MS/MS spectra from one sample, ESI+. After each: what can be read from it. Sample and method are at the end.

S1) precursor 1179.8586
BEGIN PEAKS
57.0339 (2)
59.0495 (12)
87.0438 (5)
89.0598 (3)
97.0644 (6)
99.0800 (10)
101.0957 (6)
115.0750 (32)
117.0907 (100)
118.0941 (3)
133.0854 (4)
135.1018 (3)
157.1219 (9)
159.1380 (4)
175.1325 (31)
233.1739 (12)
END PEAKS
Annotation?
Fragments: 175.1325 C9H19O3+, 117.0907 C6H13O2+, 115.0750 C6H11O2+, 59.0495 C3H7O+. Tentatively CC(O)COC(C)COC(C)COC(C)COC(C)COC(C)COC(C)COC(C)COC(C)COC(C)COC(C)COC(C)COC(C)COC(C)COC(C)COC(C)COC(C)COC(C)COC(C)COC(C)CO or a related isomer (C60H122O21, [M+H]+). Class: Organooxygen compounds. (p = 0.51). It comes off at 593 s.
Ranked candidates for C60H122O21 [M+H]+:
  0.36 CC(O)COC(C)COC(C)COC(C)COC(C)COC(C)COC(C)COC(C)COC(C)COC(C)COC(C)COC(C)COC(C)COC(C)COC(C)COC(C)COC(C)COC(C)COC(C)COC(C)CO
  0.64 other

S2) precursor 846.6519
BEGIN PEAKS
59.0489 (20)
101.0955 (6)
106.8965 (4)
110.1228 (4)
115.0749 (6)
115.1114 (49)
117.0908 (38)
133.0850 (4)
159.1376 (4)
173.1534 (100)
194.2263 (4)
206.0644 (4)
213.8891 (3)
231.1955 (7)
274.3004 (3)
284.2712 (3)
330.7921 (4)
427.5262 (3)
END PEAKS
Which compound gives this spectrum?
Main product ions: 173.1534 C10H21O2+, 117.0908 C6H13O2+, 115.1114 C7H15O+, 59.0489 C3H7O+. Ion C43H92NO14+, likely [M+NH4]+ of C43H88O14; structure open. Class: Organooxygen compounds. (p = 0.81). It comes off at 595 s.
Ranked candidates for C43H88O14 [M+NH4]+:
  0.17 CCCCOCC(C)OCC(C)OCC(C)OCC(C)OCC(C)OCC(C)OCC(C)OCC(C)OCC(C)OCC(C)OCC(C)OCC(C)OCC(C)O (in silico)
  0.09 CCCCOC(C)COC(C)COC(C)COC(C)COC(C)COC(C)COC(C)COC(C)COC(C)COC(C)COC(C)COC(C)COC(C)CO
  0.74 other

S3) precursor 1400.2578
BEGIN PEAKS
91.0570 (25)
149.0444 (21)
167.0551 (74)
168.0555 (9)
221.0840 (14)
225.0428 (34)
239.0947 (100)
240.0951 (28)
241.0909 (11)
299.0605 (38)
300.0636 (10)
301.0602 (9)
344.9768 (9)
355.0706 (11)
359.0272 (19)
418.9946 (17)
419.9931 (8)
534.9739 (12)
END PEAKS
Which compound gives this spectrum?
Reads as siloxane background ion. (p = 0.95). It comes off at 599 s.

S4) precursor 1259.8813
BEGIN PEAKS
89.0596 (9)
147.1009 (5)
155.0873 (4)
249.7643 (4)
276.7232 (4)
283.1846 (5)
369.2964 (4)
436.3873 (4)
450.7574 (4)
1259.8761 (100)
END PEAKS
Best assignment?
[M+Na]+ of C63H128O22, probably CC(O)COC(C)COC(C)COC(C)COC(C)COC(C)COC(C)COC(C)COC(C)COC(C)COC(C)COC(C)COC(C)COC(C)COC(C)COC(C)COC(C)COC(C)COC(C)COC(C)COC(C)CO. Another ion of the same compound would help confirm this. (p = 0.71). It comes off at 601 s.

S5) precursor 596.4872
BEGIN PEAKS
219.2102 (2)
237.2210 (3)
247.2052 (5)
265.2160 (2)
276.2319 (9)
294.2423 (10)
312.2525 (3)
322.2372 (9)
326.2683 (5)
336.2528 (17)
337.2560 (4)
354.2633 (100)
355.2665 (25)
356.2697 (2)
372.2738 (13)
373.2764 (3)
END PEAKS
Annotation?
Main product ions: 372.2738 C20H38NO5+, 354.2633 C20H36NO4+, 336.2528 C20H34NO3+. Tentative composition C35H66NO6+. (p = 0.83). It comes off at 603 s.

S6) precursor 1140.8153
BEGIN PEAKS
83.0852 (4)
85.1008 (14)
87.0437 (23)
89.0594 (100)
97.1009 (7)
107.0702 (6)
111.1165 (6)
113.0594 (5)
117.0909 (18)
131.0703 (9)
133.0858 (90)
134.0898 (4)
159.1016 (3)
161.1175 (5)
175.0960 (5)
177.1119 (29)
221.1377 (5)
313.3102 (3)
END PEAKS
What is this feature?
Tentatively Polyethylene glycol cetyl ether, CCCCCCCCCCCCCCCCOCCOCCOCCOCCOCCOCCOCCOCCOCCOCCOCCOCCOCCOCCOCCOCCOCCOCCOCCOCCO or a related isomer (C56H114O21, [M+NH4]+). (p = 0.51). It comes off at 604 s.
Ranked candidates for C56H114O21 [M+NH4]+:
  0.37 Polyethylene glycol cetyl ether, CCCCCCCCCCCCCCCCOCCOCCOCCOCCOCCOCCOCCOCCOCCOCCOCCOCCOCCOCCOCCOCCOCCOCCOCCOCCO
  0.63 other

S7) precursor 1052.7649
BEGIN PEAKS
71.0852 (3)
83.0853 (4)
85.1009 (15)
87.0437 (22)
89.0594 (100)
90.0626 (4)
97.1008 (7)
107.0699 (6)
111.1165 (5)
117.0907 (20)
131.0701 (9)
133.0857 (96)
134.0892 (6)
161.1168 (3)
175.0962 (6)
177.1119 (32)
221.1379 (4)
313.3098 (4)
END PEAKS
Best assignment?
Main product ions: 177.1119 C8H17O4+, 117.0907 C6H13O2+, 89.0594 C4H9O2+, 87.0437 C4H7O2+. Tentatively CCCCCCCCCCCCCCCCOCCOCCOCCOCCOCCOCCOCCOCCOCCOCCOCCOCCOCCOCCOCCOCCOCCOCCO or a related isomer (C52H106O19, [M+NH4]+). Class: Organooxygen compounds. (p = 0.68). It comes off at 606 s.
Ranked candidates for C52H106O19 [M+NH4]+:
  0.68 CCCCCCCCCCCCCCCCOCCOCCOCCOCCOCCOCCOCCOCCOCCOCCOCCOCCOCCOCCOCCOCCOCCOCCO
  0.32 other

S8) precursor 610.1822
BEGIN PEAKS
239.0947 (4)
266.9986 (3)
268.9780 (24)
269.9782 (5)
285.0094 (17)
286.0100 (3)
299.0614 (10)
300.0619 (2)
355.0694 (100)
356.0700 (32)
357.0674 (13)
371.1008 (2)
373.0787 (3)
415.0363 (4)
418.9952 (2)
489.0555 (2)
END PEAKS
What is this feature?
Reads as siloxane background ion. (p = 0.95). It comes off at 609 s.

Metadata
Organism: Ostreopsis
Mass spectrometer: LTQ Orbitrap Elite
Run details: method: HCD 25 fragmentation; material: culture supernatant; extract: PPL solid phase extraction at pH 8
Project: Non-targted LC-MS/MS of Ostreopsis exometabolome from culture PPL extracts and PLTX standard
